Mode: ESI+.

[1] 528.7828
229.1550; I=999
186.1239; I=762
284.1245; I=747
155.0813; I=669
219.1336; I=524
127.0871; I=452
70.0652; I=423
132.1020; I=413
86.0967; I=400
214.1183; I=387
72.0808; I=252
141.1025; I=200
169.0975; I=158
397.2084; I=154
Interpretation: Small ions: 141.1025 C7H13N2O+, 132.1020 C6H14NO2+, 127.0871 C6H11N2O+, 86.0967 C5H12N+, 72.0808 C4H10N+, 70.0652 C4H8N+. Eluted at 6.0 min.

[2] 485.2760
132.0807; I=999 [C9H10N+]
257.1282; I=454 [C15H17N2O2+]
201.1388; I=414 [C13H17N2+]
485.2741; I=278 [precursor]
70.0654; I=267 [C4H8N+]
229.1336; I=217 [C14H17N2O+]
241.1539; I=201 [C12H21N2O3+]
72.0810; I=146 [C4H10N+]
86.0966; I=110 [C5H12N+]
130.0655; I=92 [C9H8N+]
185.1655; I=83 [C10H21N2O+]
84.0441; I=77 [C4H6NO+]
159.0921; I=76 [C10H11N2+]
213.1597; I=75 [C11H21N2O2+]
Interpretation: Likely formula C26H36N4O5 ([M+H]+, ion C26H37N4O5+). Estimated probability 0.84. Eluted at 6.0 min.

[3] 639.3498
201.1384; I=999 [C13H17N2+]
132.0804; I=715 [C9H10N+]
229.1331; I=472 [C14H17N2O+]
639.3478; I=452 [precursor]
257.1280; I=432 [C15H17N2O2+]
202.1414; I=132
70.0650; I=110 [C4H8N+]
167.0813; I=110 [C8H11N2O2+]
230.1362; I=78
258.1310; I=76
84.0806; I=69 [C5H10N+]
395.2281; I=61 [C19H31N4O5+]
133.0838; I=51
298.1759; I=43 [C14H24N3O4+]
Interpretation: Likely formula C33H46N6O7 ([M+H]+, ion C33H47N6O7+). Estimated probability 0.72. Eluted at 6.1 min.

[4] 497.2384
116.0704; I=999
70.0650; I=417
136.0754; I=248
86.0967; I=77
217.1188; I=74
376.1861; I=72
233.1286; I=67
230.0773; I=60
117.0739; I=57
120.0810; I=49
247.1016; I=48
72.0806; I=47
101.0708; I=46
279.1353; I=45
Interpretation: Formula candidates: C26H33N4O6+ (score 0.08, explains 89%). Small ions: 116.0704 C5H10NO2+, 86.0967 C5H12N+, 70.0650 C4H8N+. Eluted at 6.1 min.

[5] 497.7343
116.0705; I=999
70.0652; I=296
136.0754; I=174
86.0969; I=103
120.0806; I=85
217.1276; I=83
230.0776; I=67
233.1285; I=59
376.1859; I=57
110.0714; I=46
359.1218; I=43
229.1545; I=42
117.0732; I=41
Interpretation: Small ions: 120.0806 C8H10N+, 116.0705 C5H10NO2+, 86.0969 C5H12N+, 70.0652 C4H8N+. Eluted at 6.1 min.

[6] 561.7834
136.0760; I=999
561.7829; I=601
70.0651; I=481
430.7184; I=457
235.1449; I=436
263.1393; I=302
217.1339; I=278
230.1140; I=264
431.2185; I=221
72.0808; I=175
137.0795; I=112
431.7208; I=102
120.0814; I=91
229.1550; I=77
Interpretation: Small ions: 136.0760 C8H10NO+, 120.0814 C8H10N+, 72.0808 C4H10N+, 70.0651 C4H8N+. Eluted at 6.2 min.

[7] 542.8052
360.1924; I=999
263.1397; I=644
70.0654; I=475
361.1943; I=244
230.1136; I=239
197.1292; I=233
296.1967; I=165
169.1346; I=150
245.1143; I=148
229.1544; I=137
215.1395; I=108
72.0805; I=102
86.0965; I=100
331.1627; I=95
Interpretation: Small ions: 86.0965 C5H12N+, 72.0805 C4H10N+, 70.0654 C4H8N+. Eluted at 6.3 min.

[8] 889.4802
383.2289; I=999
889.4802; I=874 [precursor]
229.1546; I=728 [C11H21N2O3+]
286.1760; I=303
217.1335; I=250 [C13H17N2O+]
245.1280; I=231 [C14H17N2O2+]
263.1391; I=208 [C14H19N2O3+]
384.2320; I=201
70.0652; I=115 [C4H8N+]
235.1439; I=107 [C13H19N2O2+]
155.0815; I=105 [C7H11N2O2+]
230.1576; I=85
360.1915; I=78
399.2025; I=59
Interpretation: [M+H]+ of C46H64N8O10; a weak lead is CCC(C)C(NC(=O)C1CCCN1C(=O)CNC(=O)C1CCCN1C(=O)C(Cc1ccccc1)NC(=O)C1CCCN1C(=O)C(Cc1ccc(O)cc1)NC(=O)C(N)C(C)C)C(=O)O or something close to it. Estimated probability 0.51. Eluted at 6.8 min.
Candidates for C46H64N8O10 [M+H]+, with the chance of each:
  CCC(C)C(NC(=O)C1CCCN1C(=O)CNC(=O)C1CCCN1C(=O)C(Cc1ccccc1)NC(=O)C1CCCN1C(=O)C(Cc1ccc(O)cc1)NC(=O)C(N)C(C)C)C(=O)O: 0.38
  other: 0.62

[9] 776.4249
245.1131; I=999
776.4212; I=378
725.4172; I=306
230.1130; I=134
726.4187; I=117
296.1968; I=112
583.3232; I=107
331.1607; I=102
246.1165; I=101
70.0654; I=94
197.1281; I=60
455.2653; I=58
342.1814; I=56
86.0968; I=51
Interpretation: Small ions: 86.0968 C5H12N+, 70.0654 C4H8N+. Eluted at 6.8 min.

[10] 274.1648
144.0443; I=999 [C9H6NO+]
130.0497; I=240 [C5H8NO3+]
150.0765; I=185 [C5H12NO4+]
148.0608; I=123 [C5H10NO4+]
112.0396; I=123 [C5H6NO2+]
274.1649; I=100 [precursor]
147.0222; I=94
111.9854; I=75
101.0165; I=72
145.0472; I=69
127.1121; I=60 [C8H15O+]
129.9962; I=51
115.0394; I=48 [C5H7O3+]
102.0551; I=44 [C4H8NO2+]
Interpretation: Likely formula C13H23NO5 ([M+H]+, ion C13H24NO5+). Estimated probability 0.73. Eluted at 7.1 min.
Candidates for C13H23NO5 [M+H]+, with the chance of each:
  Glu-C8:0, CCCCCCCC(=O)NC(CCC(=O)O)C(=O)O: 0.27
  other: 0.73

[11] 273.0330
144.0441; I=999 [C9H6NO+ (*C(=O)c1c[nH]c2ccccc12)]
150.0762; I=170
130.0497; I=149
273.0330; I=136 [precursor]
111.9854; I=132 [C4H2NOS+]
129.9961; I=90 [C4H4NO2S+ (*c1nc(C(=O)O)cs1)]
145.0485; I=77
147.0212; I=75
116.0503; I=57 [C8H6N+ (*c1c[nH]c2ccccc12)]
112.0396; I=54
148.0604; I=48
100.0752; I=45
Interpretation: Likely Indolokine A5, O=C(O)c1csc(C(=O)c2c[nH]c3ccccc23)n1 (C13H8N2O3S, [M+H]+). Estimated probability 0.72. Eluted at 7.1 min.
Candidates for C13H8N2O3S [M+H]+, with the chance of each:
  Indolokine A5, O=C(O)c1csc(C(=O)c2c[nH]c3ccccc23)n1: 0.72
  1H-indole-3-carbonyl 1,3-thiazole-4-carboxylate, O=C(OC(=O)c1c[nH]c2ccccc12)c1cscn1: 0.03
  other: 0.25

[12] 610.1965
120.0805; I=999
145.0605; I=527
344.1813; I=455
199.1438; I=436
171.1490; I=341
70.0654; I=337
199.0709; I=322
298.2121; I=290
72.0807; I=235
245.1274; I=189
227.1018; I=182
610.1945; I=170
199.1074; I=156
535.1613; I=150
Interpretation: Small ions: 145.0605 C5H9N2O3+, 120.0805 C8H10N+, 72.0807 C4H10N+, 70.0654 C4H8N+. Eluted at 7.2 min.

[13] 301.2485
84.0809; I=999 [C5H10N+]
301.2489; I=780 [precursor]
129.1024; I=314 [C6H13N2O+]
130.0862; I=270 [C6H12NO2+]
147.1136; I=123 [C6H15N2O2+]
85.0841; I=46
Interpretation: [M+H]+ of C16H32N2O3; best candidate, uncertain: Lys-C10:0, CCCCCCCCCC(=O)NC(CCCCN)C(=O)O. Estimated probability 0.66. Eluted at 7.3 min.
Candidates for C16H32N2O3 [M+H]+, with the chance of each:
  Lys-C10:0, CCCCCCCCCC(=O)NC(CCCCN)C(=O)O: 0.66
  other: 0.34

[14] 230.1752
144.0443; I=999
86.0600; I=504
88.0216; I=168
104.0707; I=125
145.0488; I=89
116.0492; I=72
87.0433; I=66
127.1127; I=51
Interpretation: Likely formula C12H23NO3 ([M+H]+, ion C12H24NO3+). Much of the strong signal is not assigned to this ion. Eluted at 7.3 min.

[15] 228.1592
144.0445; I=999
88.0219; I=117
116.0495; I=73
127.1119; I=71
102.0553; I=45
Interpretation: Tentative composition C12H22NO3+. Much of the strong signal is not assigned to this ion. Eluted at 7.5 min.

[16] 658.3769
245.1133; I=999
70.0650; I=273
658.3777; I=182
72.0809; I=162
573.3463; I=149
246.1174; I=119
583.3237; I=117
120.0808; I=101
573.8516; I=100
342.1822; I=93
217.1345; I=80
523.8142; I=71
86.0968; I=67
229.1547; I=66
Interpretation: Small ions: 120.0808 C8H10N+, 86.0968 C5H12N+, 72.0809 C4H10N+, 70.0650 C4H8N+. Eluted at 7.7 min.

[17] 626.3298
273.1346; I=999 [C14H17N4O2+]
183.1492; I=651 [C10H19N2O+]
326.2072; I=553
70.0651; I=312 [C4H8N+]
301.1292; I=309
511.2658; I=302
211.1435; I=287 [C11H19N2O2+]
626.3282; I=187 [precursor]
116.0706; I=184 [C5H10NO2+]
398.1826; I=181 [C20H24N5O4+]
274.1360; I=165
206.0559; I=162 [C9H8N3O3+]
188.0453; I=146 [C9H6N3O2+]
229.1546; I=105 [C11H21N2O3+]
Interpretation: Likely formula C31H43N7O7 ([M+H]+, ion C31H44N7O7+). Estimated probability 0.75. Eluted at 7.9 min.

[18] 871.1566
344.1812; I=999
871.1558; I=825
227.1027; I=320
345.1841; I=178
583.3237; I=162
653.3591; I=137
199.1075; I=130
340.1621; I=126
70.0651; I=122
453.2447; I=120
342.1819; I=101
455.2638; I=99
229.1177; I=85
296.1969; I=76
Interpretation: Small ions: 70.0651 C4H8N+. Eluted at 8.0 min.

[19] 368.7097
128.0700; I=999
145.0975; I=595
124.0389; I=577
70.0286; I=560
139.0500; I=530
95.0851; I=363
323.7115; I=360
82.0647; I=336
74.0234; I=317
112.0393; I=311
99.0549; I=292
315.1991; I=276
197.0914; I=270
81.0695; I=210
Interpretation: Small ions: 139.0500 C6H7N2O2+, 112.0393 C5H6NO2+, 99.0549 C4H7N2O+, 95.0851 C7H11+, 82.0647 C5H8N+, 81.0695 C6H9+, 74.0234 C2H4NO2+, 70.0286 C3H4NO+. Eluted at 8.4 min.

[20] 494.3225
128.0707; I=999 [C6H10NO2+]
70.0286; I=568 [C3H4NO+]
82.0650; I=482 [C5H8N+]
74.0234; I=359 [C2H4NO2+]
145.0973; I=320 [C6H13N2O2+]
494.3217; I=202 [precursor]
121.1013; I=148 [C9H13+]
197.0925; I=128 [C9H13N2O3+]
263.2008; I=103 [C17H27O2+]
127.0866; I=96 [C6H11N2O+]
147.1169; I=91 [C11H15+]
107.0857; I=83 [C8H11+]
135.1164; I=80 [C10H15+]
129.0736; I=71
Interpretation: Tentative composition C26H44N3O6+. Estimated probability 0.82. Eluted at 8.8 min.

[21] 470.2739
70.0286; I=999 [C3H4NO+]
337.2370; I=646 [C20H33O4+]
88.0391; I=357 [C3H6NO2+]
380.2797; I=199 [C22H38NO4+ loss of C2H2O4]
348.2527; I=158 [C21H34NO3+]
95.0851; I=157 [C7H11+]
338.2406; I=127
81.0698; I=125 [C6H9+]
319.2261; I=89 [C20H31O3+]
287.1989; I=86 [C19H27O2+]
107.0854; I=83 [C8H11+]
121.1008; I=80 [C9H13+]
388.2459; I=79 [C23H34NO4+ loss of CH6O4]
362.2680; I=79 [C22H36NO3+]
Interpretation: Likely formula C24H39NO8 ([M+H]+, ion C24H40NO8+). Estimated probability 0.78. Eluted at 9.0 min.

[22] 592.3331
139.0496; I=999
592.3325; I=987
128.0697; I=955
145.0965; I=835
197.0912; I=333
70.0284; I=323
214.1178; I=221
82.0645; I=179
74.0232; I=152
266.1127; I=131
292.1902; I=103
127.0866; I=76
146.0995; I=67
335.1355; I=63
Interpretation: Small ions: 145.0965 C6H13N2O2+, 139.0496 C6H7N2O2+, 127.0866 C6H11N2O+, 82.0645 C5H8N+, 74.0232 C2H4NO2+, 70.0284 C3H4NO+. Eluted at 9.1 min.

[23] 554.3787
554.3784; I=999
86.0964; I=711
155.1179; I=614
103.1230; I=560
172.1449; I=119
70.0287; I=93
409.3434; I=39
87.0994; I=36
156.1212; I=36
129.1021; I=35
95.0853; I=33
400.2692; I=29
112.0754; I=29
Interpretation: Formula candidates: C29H52N3O7+ (score 0.37, explains 90%). Small ions: 155.1179 C8H15N2O+, 103.1230 C5H15N2+, 86.0964 C5H12N+, 70.0287 C3H4NO+. Eluted at 9.1 min.

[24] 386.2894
386.2901; I=999 [precursor]
90.0548; I=764 [C3H8NO2+]
368.2791; I=695 [C21H38NO4+ loss of H2O]
95.0856; I=319 [C7H11+]
81.0700; I=274 [C6H9+]
350.2689; I=247 [C21H36NO3+ loss of 2 H2O]
105.0700; I=195 [C8H9+]
109.1017; I=157 [C8H13+]
369.2819; I=137
98.0233; I=125 [C4H4NO2+]
93.0701; I=114 [C7H9+]
121.1007; I=99 [C9H13+]
91.0555; I=92
107.0852; I=88 [C8H11+]
Interpretation: Tentatively the lipid FA 18:1;O2 amide of alanine (C21H39NO5, [M+H]+). Estimated probability 0.58. Eluted at 9.3 min.

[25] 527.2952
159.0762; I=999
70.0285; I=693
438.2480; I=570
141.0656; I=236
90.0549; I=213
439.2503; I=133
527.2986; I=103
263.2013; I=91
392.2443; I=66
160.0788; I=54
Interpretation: Formula candidates: C26H43N2O9+ (score 0.48, explains 87%). Small ions: 159.0762 C6H11N2O3+, 141.0656 C6H9N2O2+, 90.0549 C3H8NO2+, 70.0285 C3H4NO+. Eluted at 9.8 min.

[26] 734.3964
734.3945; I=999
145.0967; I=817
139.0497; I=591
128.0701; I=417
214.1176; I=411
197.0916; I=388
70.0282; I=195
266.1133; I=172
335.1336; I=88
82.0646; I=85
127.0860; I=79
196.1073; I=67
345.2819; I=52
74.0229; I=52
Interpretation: Small ions: 145.0967 C6H13N2O2+, 139.0497 C6H7N2O2+, 82.0646 C5H8N+, 74.0229 C2H4NO2+, 70.0282 C3H4NO+. Eluted at 10.0 min.

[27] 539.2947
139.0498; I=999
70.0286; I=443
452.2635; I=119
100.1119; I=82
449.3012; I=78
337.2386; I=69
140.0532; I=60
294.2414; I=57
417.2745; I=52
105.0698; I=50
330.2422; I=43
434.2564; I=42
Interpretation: Small ions: 139.0498 C6H7N2O2+, 105.0698 C8H9+, 100.1119 C6H14N+, 70.0286 C3H4NO+. Eluted at 10.5 min.

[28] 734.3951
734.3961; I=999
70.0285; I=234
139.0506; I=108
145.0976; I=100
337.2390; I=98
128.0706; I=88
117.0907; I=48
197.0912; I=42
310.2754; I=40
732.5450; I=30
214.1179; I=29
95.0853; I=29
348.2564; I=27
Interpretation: Small ions: 128.0706 C6H10NO2+, 95.0853 C7H11+, 70.0285 C3H4NO+. Eluted at 10.5 min.

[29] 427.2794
159.0761; I=999 [C6H11N2O3+]
70.0288; I=763 [C3H4NO+]
338.2322; I=442 [C19H32NO4+ loss of C3H7NO2]
90.0547; I=436 [C3H8NO2+]
141.0659; I=327 [C6H9N2O2+]
320.2218; I=137 [C19H30NO3+]
409.2689; I=101 [C22H37N2O5+ loss of H2O]
160.0786; I=84
339.2352; I=66
427.2814; I=53 [precursor]
Interpretation: Likely formula C22H38N2O6 ([M+H]+, ion C22H39N2O6+). Estimated probability 0.86. Eluted at 10.6 min.

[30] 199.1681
163.1477; I=999 [C12H19+ loss of 2 H2O]
181.1579; I=562 [C12H21O+ loss of H2O]
123.0908; I=533
140.0941; I=415
83.0853; I=389 [C6H11+]
95.0598; I=362
95.0856; I=345 [C7H11+]
107.0851; I=336 [C8H11+ loss of C4H12O2]
97.1011; I=301 [C7H13+]
81.0696; I=294 [C6H9+]
97.0649; I=291 [C6H9O+]
137.1062; I=279
93.0699; I=274 [C7H9+]
69.0700; I=254 [C5H9+]
Interpretation: Likely formula C12H22O2 ([M+H]+, ion C12H23O2+). Estimated probability 0.86. Eluted at 11.6 min.
Candidates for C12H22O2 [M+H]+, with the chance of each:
  5-Dodecanolide, CCCCCCCC1CCCC(=O)O1: 0.19
  7-Hexyloxepan-2-one, CCCCCCC1CCCCC(=O)O1: 0.10
  10-Methylundecan-5-olide, CC(C)CCCCC1CCCC(=O)O1: 0.06
  7-(4-methylpentyl)oxepan-2-one, CC(C)CCCC1CCCCC(=O)O1: 0.03
  other: 0.62

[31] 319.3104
319.3110; I=999 [precursor]
123.0915; I=726 [C7H11N2+]
122.0841; I=116 [C7H10N2+•]
124.0955; I=70
135.0912; I=55 [C8H11N2+]
Interpretation: Likely N,N-dimethyl-1-tetradecylpyridin-1-ium-4-amine, CCCCCCCCCCCCCC[n+]1ccc(N(C)C)cc1 or a close isomer (C21H39N2, [M]+). Estimated probability 0.73. Eluted at 19.1 min.
Candidates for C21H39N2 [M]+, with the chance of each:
  N,N-dimethyl-1-tetradecylpyridin-1-ium-4-amine, CCCCCCCCCCCCCC[n+]1ccc(N(C)C)cc1: 0.73
  other: 0.27

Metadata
Organism or sample type: Burkholderia cenocepacia
Mass spectrometer: impact II
Preparation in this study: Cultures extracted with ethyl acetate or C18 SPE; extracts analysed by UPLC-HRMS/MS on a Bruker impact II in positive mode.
Method: positive mode, impact II
Extract: C18 SPE
Medium: M9 minimal medium
Strain: K56-2
Genotype: hmgA mutant (pyomelanin-producing)
Title: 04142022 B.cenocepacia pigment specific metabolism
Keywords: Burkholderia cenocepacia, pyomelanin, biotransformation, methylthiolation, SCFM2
